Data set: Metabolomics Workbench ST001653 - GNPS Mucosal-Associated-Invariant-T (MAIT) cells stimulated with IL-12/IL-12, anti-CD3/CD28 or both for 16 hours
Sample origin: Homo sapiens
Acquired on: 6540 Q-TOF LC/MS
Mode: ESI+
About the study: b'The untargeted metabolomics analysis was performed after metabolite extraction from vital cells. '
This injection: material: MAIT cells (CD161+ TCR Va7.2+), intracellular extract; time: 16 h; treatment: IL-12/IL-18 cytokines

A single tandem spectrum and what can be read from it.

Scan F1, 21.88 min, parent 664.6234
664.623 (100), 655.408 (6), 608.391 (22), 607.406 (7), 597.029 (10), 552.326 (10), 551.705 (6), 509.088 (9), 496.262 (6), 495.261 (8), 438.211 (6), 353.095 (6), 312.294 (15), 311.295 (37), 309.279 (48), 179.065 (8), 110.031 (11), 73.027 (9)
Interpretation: Best ion formula, uncertain: C42H82NO4+.
